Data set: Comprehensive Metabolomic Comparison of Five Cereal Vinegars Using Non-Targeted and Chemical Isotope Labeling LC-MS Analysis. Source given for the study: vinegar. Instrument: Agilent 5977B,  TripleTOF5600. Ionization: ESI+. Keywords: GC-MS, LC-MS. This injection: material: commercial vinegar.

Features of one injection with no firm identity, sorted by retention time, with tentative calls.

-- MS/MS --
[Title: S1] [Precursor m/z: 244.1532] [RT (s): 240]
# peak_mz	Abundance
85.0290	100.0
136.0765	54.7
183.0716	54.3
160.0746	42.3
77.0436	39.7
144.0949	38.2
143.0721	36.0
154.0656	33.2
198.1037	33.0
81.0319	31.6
Tentative composition C12H22NO4+. This scan alone may not settle the call.

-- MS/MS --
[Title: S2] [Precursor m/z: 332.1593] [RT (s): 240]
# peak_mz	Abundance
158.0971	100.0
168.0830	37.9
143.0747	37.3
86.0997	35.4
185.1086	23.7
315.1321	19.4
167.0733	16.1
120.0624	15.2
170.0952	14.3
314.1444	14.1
Ion formula C17H22N3O4+; adduct and structure open. This scan alone may not settle the call.

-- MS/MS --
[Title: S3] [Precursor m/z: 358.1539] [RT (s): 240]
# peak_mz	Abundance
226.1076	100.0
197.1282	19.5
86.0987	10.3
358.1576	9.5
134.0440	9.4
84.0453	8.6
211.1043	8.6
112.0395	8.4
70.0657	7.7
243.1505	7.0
Small ions: 112.0395 C5H6NO2+, 84.0453 C4H6NO+, 70.0657 C4H8N+.

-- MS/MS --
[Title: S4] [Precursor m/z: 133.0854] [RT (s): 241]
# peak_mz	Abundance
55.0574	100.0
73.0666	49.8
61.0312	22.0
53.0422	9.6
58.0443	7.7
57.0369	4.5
Ion formula C6H13O3+; adduct and structure open. Possibly formed in the source. Some main peaks are unassigned, so the spectrum may be mixed.

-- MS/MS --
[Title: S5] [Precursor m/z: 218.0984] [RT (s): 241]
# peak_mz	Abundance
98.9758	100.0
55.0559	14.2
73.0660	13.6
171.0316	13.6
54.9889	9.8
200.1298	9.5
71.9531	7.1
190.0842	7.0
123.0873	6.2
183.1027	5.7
Small ions: 73.0660 C4H9O+.

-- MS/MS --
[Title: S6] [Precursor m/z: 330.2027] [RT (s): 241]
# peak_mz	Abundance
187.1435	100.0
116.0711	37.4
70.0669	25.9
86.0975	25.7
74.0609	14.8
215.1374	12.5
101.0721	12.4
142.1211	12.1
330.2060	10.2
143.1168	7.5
Ion C15H28N3O5+, likely [M+H]+ of C15H27N3O5; structure open. (p = 0.96).
Candidates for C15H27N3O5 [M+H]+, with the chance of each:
  Thr-Ile-Pro, CCC(C)C(NC(=O)C(N)C(C)O)C(=O)N1CCCC1C(=O)O (0.17)
  Thr-Leu-Pro, CC(C)CC(NC(=O)C(N)C(C)O)C(=O)N1CCCC1C(=O)O (0.09)
  none of these (0.74)
Peak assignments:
  74.0609 C3H8NO+
  86.0975 C5H12N+
  101.0721 C4H9N2O+
  116.0711 C5H10NO2+
  187.1435 C9H19N2O2+
  330.2060 precursor

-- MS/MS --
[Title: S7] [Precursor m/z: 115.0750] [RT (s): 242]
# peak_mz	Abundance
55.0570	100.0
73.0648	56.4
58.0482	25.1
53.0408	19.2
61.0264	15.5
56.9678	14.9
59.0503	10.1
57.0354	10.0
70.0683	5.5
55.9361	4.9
Ion formula C6H11O2+; adduct and structure open. This scan alone may not settle the call. Some main peaks are unassigned, so the spectrum may be mixed.

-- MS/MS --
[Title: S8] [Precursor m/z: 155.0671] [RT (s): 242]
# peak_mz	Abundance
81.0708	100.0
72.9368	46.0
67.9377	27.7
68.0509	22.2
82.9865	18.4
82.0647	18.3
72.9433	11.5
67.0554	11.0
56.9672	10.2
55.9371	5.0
Ion formula C6H12NaO3+; adduct and structure open. This ion alone may not settle the call.

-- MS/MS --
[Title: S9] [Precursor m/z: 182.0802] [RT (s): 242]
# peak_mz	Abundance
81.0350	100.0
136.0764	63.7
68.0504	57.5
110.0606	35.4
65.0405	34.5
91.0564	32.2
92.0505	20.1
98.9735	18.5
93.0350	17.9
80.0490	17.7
Tentative composition C9H12NO3+. This spectrum alone may not be enough to confirm it.

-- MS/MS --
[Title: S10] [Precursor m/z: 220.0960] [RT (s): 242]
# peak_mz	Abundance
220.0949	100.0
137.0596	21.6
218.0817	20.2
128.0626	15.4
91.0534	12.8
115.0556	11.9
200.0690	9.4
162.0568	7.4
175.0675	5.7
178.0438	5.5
Precursor loses C5H7NO3 to 91.0534. Ranked ion formulas (unconfirmed): C12H14NO3+, score 0.83. Under C12H14NO3+: fragment formulas: 137.0596 C8H9O2+, 115.0556 C9H7+, 91.0534 C7H7+.

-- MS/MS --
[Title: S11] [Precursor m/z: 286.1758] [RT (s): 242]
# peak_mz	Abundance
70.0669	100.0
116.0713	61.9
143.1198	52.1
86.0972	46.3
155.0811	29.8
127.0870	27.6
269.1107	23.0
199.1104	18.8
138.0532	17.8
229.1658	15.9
Ion formula C13H24N3O4+; adduct and structure open. This scan alone may not settle the call.

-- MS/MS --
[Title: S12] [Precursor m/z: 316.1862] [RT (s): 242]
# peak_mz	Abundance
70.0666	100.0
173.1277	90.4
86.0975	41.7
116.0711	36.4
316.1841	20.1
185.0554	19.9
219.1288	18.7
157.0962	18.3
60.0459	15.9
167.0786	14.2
Ion formula C14H26N3O5+; adduct and structure open. (p = 1.00).
Peak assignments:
  86.0975 C5H12N+
  116.0711 C5H10NO2+
  173.1277 C8H17N2O2+
  185.0554 C7H9N2O4+
  316.1841 precursor

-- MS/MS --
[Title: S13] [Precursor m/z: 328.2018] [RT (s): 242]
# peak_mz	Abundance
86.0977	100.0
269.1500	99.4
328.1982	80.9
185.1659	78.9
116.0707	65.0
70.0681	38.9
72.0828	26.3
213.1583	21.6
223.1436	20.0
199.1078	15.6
Small ions: 116.0707 C5H10NO2+, 86.0977 C5H12N+. Commonly read as 86.0977 (leucine or isoleucine immonium), though other structures fit.

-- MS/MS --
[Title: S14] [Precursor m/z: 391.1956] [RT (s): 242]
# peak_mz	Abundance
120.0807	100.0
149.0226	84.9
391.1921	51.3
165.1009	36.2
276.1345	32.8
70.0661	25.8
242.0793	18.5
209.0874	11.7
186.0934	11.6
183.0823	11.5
Small ions: 120.0807 C8H10N+, 70.0661 C4H8N+. Commonly read as 120.0807 (phenylalanine immonium), 70.0661 (proline immonium), though other structures fit.

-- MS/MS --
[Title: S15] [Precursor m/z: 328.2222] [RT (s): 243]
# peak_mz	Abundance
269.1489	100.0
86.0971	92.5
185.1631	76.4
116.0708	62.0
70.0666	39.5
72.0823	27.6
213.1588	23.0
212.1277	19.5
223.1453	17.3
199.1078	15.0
Ion C16H30N3O4+, likely [M+H]+ of C16H29N3O4; structure open. (p = 0.87).
Candidates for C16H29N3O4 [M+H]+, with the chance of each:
  Ile-Val-Pro, CCC(C)C(N)C(=O)NC(C(=O)N1CCCC1C(=O)O)C(C)C (0.14)
  Leu-Val-Pro, CC(C)CC(N)C(=O)NC(C(=O)N1CCCC1C(=O)O)C(C)C (0.14)
  Val-Ile-Pro, CCC(C)C(NC(=O)C(N)C(C)C)C(=O)N1CCCC1C(=O)O (0.08)
  none of these (0.64)
Peak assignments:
  86.0971 C5H12N+
  116.0708 C5H10NO2+
  199.1078 C9H15N2O3+
  212.1277 C11H18NO3+
  213.1588 C11H21N2O2+
  223.1453 C12H19N2O2+
  269.1489 C13H21N2O4+

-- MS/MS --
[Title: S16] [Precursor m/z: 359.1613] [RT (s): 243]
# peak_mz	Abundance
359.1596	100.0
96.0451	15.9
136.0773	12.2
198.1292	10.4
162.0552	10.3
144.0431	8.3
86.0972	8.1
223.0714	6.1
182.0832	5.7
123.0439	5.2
Tentative composition C15H24N3O7+. The selected precursor is its M+1 isotope peak. (p = 0.68)

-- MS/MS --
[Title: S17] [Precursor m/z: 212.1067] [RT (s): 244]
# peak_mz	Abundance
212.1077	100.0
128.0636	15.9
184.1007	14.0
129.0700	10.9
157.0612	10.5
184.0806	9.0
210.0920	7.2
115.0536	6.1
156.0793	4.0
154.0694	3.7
Tentative composition C14H14NO+.

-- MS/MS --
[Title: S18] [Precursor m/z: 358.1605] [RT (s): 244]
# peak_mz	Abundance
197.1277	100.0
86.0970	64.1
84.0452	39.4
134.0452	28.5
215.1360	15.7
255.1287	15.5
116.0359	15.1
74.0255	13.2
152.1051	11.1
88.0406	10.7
Ion C15H24N3O7+, likely [M+H]+ of C15H23N3O7; structure open. (p = 0.75).
Peak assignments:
  84.0452 C4H6NO+
  86.0970 C5H12N+
  88.0406 C3H6NO2+
  134.0452 C4H8NO4+
  197.1277 C10H17N2O2+

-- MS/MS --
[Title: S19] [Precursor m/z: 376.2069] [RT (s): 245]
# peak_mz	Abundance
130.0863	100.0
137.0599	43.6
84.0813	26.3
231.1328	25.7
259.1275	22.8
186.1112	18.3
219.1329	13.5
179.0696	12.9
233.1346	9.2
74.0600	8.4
Tentative composition C16H30N3O7+. (p = 0.61).
Peak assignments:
  74.0600 C3H8NO+
  84.0813 C5H10N+
  130.0863 C6H12NO2+
  137.0599 C8H9O2+
  219.1329 C9H19N2O4+
  231.1328 C10H19N2O4+

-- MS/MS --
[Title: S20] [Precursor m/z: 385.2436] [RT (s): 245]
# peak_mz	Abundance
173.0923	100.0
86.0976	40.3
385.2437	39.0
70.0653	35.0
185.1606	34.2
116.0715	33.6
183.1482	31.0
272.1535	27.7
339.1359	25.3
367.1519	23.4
Tentative composition C18H33N4O5+. (p = 0.57).
Candidates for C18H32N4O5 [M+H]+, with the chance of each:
  CC(C)CC(NC(=O)C(N)C(C)C)C(=O)NCC(=O)N1CCCC1C(=O)O (0.10)
  CC(C)CC(NC(=O)C(N)C(C)C)C(=O)N1CCCC1C(=O)NCC(=O)O (0.07)
  none of these (0.83)
Peak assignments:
  70.0653 C4H8N+
  86.0976 C5H12N+
  116.0715 C5H10NO2+
  173.0923 C7H13N2O3+
  272.1535 C16H20N2O2+•
  385.2437 precursor

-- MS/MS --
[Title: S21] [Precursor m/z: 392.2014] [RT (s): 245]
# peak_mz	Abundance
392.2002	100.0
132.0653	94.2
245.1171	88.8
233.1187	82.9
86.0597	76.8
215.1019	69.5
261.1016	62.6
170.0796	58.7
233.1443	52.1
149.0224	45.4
Ion C19H27N4O5+, likely [M+H]+ of C19H26N4O5; structure open. The selected precursor is its M+1 isotope peak. (p = 0.72)

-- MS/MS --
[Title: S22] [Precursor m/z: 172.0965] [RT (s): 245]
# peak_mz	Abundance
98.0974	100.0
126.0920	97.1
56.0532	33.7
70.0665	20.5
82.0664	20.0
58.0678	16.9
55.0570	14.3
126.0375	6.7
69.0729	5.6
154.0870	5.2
Ion C8H14NO3+, likely [M+H]+ of C8H13NO3; structure open. (p = 0.84).
Peak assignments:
  82.0664 C5H8N+
  98.0974 C6H12N+
  126.0920 C7H12NO+
  154.0870 C8H12NO2+

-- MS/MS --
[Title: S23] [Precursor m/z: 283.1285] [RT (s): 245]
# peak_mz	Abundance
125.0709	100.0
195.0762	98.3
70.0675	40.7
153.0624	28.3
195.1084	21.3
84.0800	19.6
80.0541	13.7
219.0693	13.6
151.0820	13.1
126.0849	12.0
Ion C13H19N2O5+, likely [M+H]+ of C13H18N2O5; structure open. (p = 0.75).
Peak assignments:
  84.0800 C5H10N+
  125.0709 C6H9N2O+
  195.0762 C9H11N2O3+

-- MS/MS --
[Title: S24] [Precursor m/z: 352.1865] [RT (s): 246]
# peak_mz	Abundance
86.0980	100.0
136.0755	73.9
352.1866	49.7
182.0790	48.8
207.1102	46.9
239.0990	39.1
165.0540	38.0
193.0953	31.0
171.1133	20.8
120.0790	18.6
Ion C17H26N3O5+, likely [M+H]+ of C17H25N3O5; structure open. (p = 0.93).
Candidates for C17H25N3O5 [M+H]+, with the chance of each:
  Leu-Gly-Tyr, CC(C)CC(N)C(=O)NCC(=O)NC(Cc1ccc(O)cc1)C(=O)O (0.51)
  Ile-Gly-Tyr, CCC(C)C(N)C(=O)NCC(=O)NC(Cc1ccc(O)cc1)C(=O)O (0.07)
  Gly-Leu-Tyr, CC(C)CC(NC(=O)CN)C(=O)NC(Cc1ccc(O)cc1)C(=O)O (0.04)
  none of these (0.38)
Peak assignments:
  136.0755 C8H10NO+
  171.1133 C8H15N2O2+
  352.1866 precursor

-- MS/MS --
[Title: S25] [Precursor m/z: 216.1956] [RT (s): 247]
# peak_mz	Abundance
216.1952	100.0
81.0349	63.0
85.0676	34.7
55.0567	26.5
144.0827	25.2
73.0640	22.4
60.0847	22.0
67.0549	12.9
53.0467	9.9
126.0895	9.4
Ion C12H26NO2+, likely [M+H]+ of C12H25NO2; structure open.

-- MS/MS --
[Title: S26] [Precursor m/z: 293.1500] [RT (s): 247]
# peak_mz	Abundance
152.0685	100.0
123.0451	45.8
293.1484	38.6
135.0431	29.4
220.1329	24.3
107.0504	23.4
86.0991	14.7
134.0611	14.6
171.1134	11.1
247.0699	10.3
Small ions: 123.0451 C7H7O2+, 107.0504 C7H7O+.

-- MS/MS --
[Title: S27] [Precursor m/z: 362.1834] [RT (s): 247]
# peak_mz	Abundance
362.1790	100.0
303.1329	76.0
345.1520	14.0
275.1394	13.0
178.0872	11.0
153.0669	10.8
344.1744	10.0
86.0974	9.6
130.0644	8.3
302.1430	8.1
Precursor loses H2O to 344.1744. Small ions: 86.0974 C5H12N+.

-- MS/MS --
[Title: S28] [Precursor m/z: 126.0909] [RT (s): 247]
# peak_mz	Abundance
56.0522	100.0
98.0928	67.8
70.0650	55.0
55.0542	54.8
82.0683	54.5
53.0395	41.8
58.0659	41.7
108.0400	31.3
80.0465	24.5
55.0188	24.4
Ion formula C7H12NO+; adduct and structure open. Possibly formed in the source.

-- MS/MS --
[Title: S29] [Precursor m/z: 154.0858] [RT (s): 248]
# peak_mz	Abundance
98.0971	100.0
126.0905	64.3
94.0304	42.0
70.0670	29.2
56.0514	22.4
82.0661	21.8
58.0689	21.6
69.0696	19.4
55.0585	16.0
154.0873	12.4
Ion formula C8H12NO2+; adduct and structure open. This ion alone may not settle the call.

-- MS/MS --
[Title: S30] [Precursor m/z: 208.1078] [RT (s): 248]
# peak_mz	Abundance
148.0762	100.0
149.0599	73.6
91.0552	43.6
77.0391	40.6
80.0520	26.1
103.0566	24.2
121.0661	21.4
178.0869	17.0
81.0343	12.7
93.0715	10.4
Ion C10H14N3O2+, likely [M+H]+ of C10H13N3O2; structure open. (p = 0.75).
Peak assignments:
  77.0391 C6H5+
  81.0343 C5H5O+
  91.0552 C7H7+
  121.0661 C8H9O+
  148.0762 C9H10NO+
  149.0599 C9H9O2+

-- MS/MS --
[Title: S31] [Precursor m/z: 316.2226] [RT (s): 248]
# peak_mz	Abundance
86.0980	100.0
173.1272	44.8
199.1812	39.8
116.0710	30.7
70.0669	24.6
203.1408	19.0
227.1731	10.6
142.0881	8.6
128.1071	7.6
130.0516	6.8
Tentative composition C15H30N3O4+. This spectrum alone may not be enough to confirm it.

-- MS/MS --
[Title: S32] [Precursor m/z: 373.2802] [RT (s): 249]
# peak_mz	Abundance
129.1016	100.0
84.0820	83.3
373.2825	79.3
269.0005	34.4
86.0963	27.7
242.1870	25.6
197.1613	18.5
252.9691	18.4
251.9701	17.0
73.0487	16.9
Tentative composition C18H37N4O4+. (p = 0.64).
Candidates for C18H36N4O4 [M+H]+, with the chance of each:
  Lys-Leu-Leu, CC(C)CC(NC(=O)C(CC(C)C)NC(=O)C(N)CCCCN)C(=O)O (0.13)
  Lys-Ile-Leu, CCC(C)C(NC(=O)C(N)CCCCN)C(=O)NC(CC(C)C)C(=O)O (0.12)
  Lys-Ile-Ile, CCC(C)C(NC(=O)C(NC(=O)C(N)CCCCN)C(C)CC)C(=O)O (0.09)
  Ile-Lys-Ile, CCC(C)C(N)C(=O)NC(CCCCN)C(=O)NC(C(=O)O)C(C)CC (0.06)
  Lys-Leu-Ile, CCC(C)C(NC(=O)C(CC(C)C)NC(=O)C(N)CCCCN)C(=O)O (0.04)
  none of these (0.56)
Peak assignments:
  84.0820 C5H10N+
  86.0963 C5H12N+
  129.1016 C6H13N2O+
  242.1870 C12H24N3O2+
  373.2825 precursor

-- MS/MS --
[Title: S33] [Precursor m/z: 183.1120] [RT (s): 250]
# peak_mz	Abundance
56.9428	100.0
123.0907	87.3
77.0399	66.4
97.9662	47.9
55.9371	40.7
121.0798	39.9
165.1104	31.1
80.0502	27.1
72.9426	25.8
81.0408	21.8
Precursor loses C2H4O2 to 123.0907. Small ions: 80.0502 C5H6N+.

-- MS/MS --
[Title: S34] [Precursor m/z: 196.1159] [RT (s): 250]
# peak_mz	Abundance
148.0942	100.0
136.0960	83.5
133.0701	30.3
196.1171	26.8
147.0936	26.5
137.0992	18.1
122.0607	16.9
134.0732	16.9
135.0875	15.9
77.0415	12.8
Ion formula C10H15N2O2+; adduct and structure open. The selected precursor is its M+1 isotope peak.
